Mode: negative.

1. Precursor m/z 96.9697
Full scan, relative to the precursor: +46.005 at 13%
m/z 76.9702|86,78.9593|999 <CClO2- (H2O lost)>,79.9572|130,83.9011|80,96.9698|230 <CH2ClO3- (precursor)>
Interpretation: Ion formula probably CH2ClO3-. This scan alone may not settle the call. Retention 16.0 min. Energy setting: 77.
Possible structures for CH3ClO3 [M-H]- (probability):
- chloromethanetriol, OC(O)(O)Cl 21%
- not listed 79%

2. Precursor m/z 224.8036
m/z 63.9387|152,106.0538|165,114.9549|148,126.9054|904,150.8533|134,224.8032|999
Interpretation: Reads as inorganic or metal-containing ion. Retention 16.0 min. Energy setting: 77.

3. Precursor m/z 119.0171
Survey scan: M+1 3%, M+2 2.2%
m/z 59.9675|90,60.9751|120 <CHOS- (C3H6O lost)>,76.9702|510 <CHO2S- (C3H6 lost)>,101.0067|92 <C4H5OS- (H2O lost)>,119.0171|999 <C4H7O2S- (precursor)>
Interpretation: Ion formula probably C4H7O2S-. Class: Sulfonyls. Retention 16.0 min. Energy setting: 77.

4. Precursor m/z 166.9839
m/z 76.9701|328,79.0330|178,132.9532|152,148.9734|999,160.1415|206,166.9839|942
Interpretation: Reads as inorganic or metal-containing ion. Retention 16.0 min. Energy setting: 77.

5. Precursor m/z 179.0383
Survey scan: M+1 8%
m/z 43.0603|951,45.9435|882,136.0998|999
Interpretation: Ion formula probably C6H11O4S-. This scan alone may not settle the call. Much of the strong signal is not assigned to this ion. Retention 16.0 min. Energy setting: 77.

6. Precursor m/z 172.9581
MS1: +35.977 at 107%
m/z 76.9702|302 <CHO2S- (CH4O3S lost)>,89.9560|25,96.1058|26,131.0826|32,149.1406|27,154.9476|999 <C2H3O4S2- (H2O lost)>,172.9577|64 <C2H5O5S2- (precursor)>
Interpretation: Ion formula probably C2H5O5S2-. Another ion of the same compound would help confirm this. Retention 16.0 min. Energy setting: 77.

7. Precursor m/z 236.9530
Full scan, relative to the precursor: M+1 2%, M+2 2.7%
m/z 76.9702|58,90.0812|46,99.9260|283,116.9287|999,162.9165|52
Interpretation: Reads as metal adduct ion. Retention 16.0 min. Energy setting: 77.

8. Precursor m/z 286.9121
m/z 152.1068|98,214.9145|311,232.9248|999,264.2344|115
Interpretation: Reads as inorganic or metal-containing ion. Retention 16.0 min. Energy setting: 77.

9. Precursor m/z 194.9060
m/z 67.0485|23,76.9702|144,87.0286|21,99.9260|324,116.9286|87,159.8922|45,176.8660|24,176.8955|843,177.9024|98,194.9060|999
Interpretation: Reads as inorganic or metal-containing ion. Retention 16.0 min. Energy setting: 77.

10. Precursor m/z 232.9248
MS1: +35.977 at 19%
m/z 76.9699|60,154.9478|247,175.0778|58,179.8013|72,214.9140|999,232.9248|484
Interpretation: Reads as inorganic or metal-containing ion. Retention 16.0 min. Energy setting: 77.

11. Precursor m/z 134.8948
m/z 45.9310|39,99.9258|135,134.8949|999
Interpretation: Reads as inorganic or metal-containing ion. This scan alone may not settle the call. Retention 16.0 min. Energy setting: 77.

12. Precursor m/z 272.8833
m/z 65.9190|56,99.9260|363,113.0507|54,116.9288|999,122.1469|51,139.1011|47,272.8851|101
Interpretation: Reads as inorganic or metal-containing ion. Retention 16.0 min. Energy setting: 77.

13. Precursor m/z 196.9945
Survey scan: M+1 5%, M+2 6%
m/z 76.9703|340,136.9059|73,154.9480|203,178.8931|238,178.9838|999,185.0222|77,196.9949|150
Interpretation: Reads as inorganic or metal-containing ion. Retention 16.0 min. Energy setting: 77.

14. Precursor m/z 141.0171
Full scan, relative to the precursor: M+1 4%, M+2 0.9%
m/z 59.0139|999 <C2H3O2- (C2H3NaO2 lost)>
Interpretation: Ion formula probably C4H6NaO4-. Another ion of the same compound would help confirm this. Retention 16.0 min. Energy setting: 77.

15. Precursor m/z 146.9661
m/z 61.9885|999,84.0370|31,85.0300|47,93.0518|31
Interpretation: Reads as inorganic or metal-containing ion. This scan alone may not settle the call. Retention 16.0 min. Energy setting: 77.

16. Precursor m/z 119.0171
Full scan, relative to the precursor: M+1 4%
m/z 58.0533|51,59.8975|51,59.9674|64,74.8862|52,76.9702|695 <CHO2S- (C3H6 lost)>,101.0068|109 <C4H5OS- (H2O lost)>,119.0170|999 <C4H7O2S- (precursor)>
Interpretation: Ion formula probably C4H7O2S-. This scan alone may not settle the call. Retention 16.0 min. Energy setting: 77.
Possible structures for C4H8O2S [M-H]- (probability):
- Allyl methyl sulfone, C=CCS(C)(=O)=O 11%
- not listed 89%

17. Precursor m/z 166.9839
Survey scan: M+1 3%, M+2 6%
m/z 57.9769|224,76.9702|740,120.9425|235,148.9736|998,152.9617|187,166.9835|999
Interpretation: Reads as inorganic or metal-containing ion. Retention 16.0 min. Energy setting: 77.

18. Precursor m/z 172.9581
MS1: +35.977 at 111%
m/z 50.0434|24,76.9702|237 <CHO2S- (CH4O3S lost)>,154.9476|999 <C2H3O4S2- (H2O lost)>,172.9585|97 <C2H5O5S2- (precursor)>
Interpretation: Ion formula probably C2H5O5S2-. This scan alone may not settle the call. Retention 16.0 min. Energy setting: 77.

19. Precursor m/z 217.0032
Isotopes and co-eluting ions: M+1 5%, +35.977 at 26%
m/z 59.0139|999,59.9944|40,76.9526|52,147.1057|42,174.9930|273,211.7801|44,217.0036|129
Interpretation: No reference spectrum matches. Tentative formulas, best first: C4H11O6P2- (64% of fragment height). Losses from the precursor: C2H2O to 174.9930. Retention 16.0 min. Energy setting: 77.

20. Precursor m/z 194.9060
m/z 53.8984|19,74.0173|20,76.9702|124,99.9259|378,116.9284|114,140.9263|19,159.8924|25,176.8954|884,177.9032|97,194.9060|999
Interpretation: Reads as inorganic or metal-containing ion. Retention 16.0 min. Energy setting: 77.

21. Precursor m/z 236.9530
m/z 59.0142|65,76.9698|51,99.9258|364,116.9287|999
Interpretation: Reads as inorganic or metal-containing ion. This scan alone may not settle the call. Retention 16.0 min. Energy setting: 77.

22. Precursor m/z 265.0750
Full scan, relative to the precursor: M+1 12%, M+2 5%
m/z 59.0140|999 <C2H3O2->,96.9603|434 <HO4S->,196.9582|445,258.2652|383
Interpretation: The ion is C10H17O6S-. This scan alone may not settle the call. Retention 16.1 min. Energy setting: 77.

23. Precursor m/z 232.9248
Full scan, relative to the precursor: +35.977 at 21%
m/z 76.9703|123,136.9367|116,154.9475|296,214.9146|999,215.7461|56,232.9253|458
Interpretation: Reads as inorganic or metal-containing ion. Retention 16.1 min. Energy setting: 77.

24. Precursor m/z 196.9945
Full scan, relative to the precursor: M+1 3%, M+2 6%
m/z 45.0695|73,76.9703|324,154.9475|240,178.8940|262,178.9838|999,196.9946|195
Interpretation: Reads as inorganic or metal-containing ion. Retention 16.1 min. Energy setting: 77.

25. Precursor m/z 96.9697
m/z 78.9592|999 <CClO2- (H2O lost)>,79.9576|89,96.9698|295 <CH2ClO3- (precursor)>
Interpretation: Ion formula probably CH2ClO3-. This scan alone may not settle the call. Retention 16.1 min. Energy setting: 77.
Possible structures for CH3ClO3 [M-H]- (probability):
- chloromethanetriol, OC(O)(O)Cl 30%
- not listed 70%

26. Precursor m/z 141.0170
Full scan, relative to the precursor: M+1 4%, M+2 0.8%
m/z 59.0139|999 <C2H3O2- (C2HF3 lost)>
Interpretation: Ion formula probably C4H4F3O2-. Retention 16.1 min. Energy setting: 77.
Possible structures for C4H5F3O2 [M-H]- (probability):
- CCOC(=O)C(F)(F)F 13%
- not listed 87%

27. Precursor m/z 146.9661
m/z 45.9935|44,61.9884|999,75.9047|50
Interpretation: Reads as inorganic or metal-containing ion. This scan alone may not settle the call. Retention 16.1 min. Energy setting: 77.

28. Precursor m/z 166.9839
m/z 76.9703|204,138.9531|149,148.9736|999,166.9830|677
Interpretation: Reads as inorganic or metal-containing ion. Retention 16.1 min. Energy setting: 77.

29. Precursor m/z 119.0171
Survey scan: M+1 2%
m/z 60.9752|156 <CHOS- (C3H6O lost)>,76.9702|745 <CHO2S- (C3H6 lost)>,97.0122|61,99.0539|66,101.0065|99 <C4H5OS- (H2O lost)>,119.0169|999 <C4H7O2S- (precursor)>
Interpretation: Ion formula probably C4H7O2S-. Class: Sulfonyls. Retention 16.1 min. Energy setting: 77.

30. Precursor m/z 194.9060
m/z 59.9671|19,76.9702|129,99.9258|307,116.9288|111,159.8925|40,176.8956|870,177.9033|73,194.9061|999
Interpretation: Reads as inorganic or metal-containing ion. Retention 16.1 min. Energy setting: 77.

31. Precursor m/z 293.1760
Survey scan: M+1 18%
m/z 64.9598|87,178.2087|76,217.8191|83,220.1458|451,221.1551|999 <C14H21O2- (C3H4O2 lost)>,236.1048|599 <C13H16O4-•>,274.8804|324
Interpretation: The ion is C17H25O4-. This scan alone may not settle the call. Retention 16.1 min. Energy setting: 77.

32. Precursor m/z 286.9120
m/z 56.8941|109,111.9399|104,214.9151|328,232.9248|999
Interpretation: Reads as inorganic or metal-containing ion. Retention 16.1 min. Energy setting: 77.

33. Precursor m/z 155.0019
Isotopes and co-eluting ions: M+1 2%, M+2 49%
m/z 65.8844|392,76.9706|999 <CHO2S- (C2H6O3 lost)>,107.8599|400
Interpretation: Ion formula probably C3H7O5S-. Retention 16.1 min. Energy setting: 77.
Possible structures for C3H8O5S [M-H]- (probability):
- methyl 2,2-dihydroxyethanesulfonate, COS(=O)(=O)CC(O)O 11%
- not listed 89%

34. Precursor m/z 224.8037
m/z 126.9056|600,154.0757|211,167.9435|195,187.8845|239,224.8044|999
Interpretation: Reads as inorganic or metal-containing ion. Retention 16.1 min. Energy setting: 77.

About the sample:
Species: Escherichia coli
Mass spectrometer: Thermo Orbitrap Exploris 240
Dose: 4x MIC
Time: 2 h
Material: bacterial cell pellet
Strain: clinical isolate
Study: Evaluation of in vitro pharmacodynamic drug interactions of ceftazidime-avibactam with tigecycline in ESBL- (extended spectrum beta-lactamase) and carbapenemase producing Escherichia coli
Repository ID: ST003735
